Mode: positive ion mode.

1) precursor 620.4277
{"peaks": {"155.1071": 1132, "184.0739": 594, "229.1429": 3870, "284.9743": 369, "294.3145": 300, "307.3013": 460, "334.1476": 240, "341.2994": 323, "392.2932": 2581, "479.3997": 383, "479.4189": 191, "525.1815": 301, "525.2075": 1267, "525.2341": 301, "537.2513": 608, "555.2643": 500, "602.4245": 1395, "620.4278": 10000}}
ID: Best ion formula, uncertain: C32H63NO8P+. Retention time: 3.7 min.

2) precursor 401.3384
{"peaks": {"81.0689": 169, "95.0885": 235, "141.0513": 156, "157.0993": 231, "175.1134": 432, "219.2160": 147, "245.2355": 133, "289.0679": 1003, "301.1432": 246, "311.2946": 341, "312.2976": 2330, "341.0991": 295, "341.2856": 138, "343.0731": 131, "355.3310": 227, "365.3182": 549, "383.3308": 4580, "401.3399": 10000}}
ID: Losses from the precursor: H2O to 383.3308, 2 H2O to 365.3182. C27H45O2+; most likely C27H44O2 as [M+H]+. No structure assigned. Class: Steroids and steroid derivatives. Retention time: 3.6 min.
Structure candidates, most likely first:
  alfacalcidol, C=C1C(=CC=C2CCCC3(C)C2CCC3C(C)CCCC(C)C)CC(O)CC1O as [M+H]+ (27%)
  Cholesta-5,7-diene-1,3-diol, CC(C)CCCC(C)C1CCC2C3=CC=C4CC(O)CC(O)C4(C)C3CCC21C as [M+H]+ (5%)
  cholesta-5,7-dien-3beta,25-diol, CC(CCCC(C)(C)O)C1CCC2C3=CC=C4CC(O)CCC4(C)C3CCC21C as [M+H]+ (5%)
  cholestan-6-oxo-3,5-diol (LMST01010126), CC(C)CCCC(C)C1CCC2C3CC(=O)C4(O)CC(O)CCC4(C)C3CCC12C as [M+H-H2O]+ (4%)
  other (59%)

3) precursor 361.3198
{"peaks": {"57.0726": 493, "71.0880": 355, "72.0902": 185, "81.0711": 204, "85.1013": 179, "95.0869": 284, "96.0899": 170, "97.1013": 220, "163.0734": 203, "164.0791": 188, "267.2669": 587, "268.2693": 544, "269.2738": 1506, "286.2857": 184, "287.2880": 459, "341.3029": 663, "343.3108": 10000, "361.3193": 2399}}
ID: Losses from the precursor: H2O to 343.3108. Best ion formula, uncertain: C21H43O4+. What was isolated is the M+2 isotope of that ion. Retention time: 3.8 min.

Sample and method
Sample origin: Mus musculus
Run details: method: QTOF positive mode; genotype: wild type; material: sciatic nerve; strain: BTBR; time: 36 weeks of age; treatment: high-fat diet (54% kcal lard)
Data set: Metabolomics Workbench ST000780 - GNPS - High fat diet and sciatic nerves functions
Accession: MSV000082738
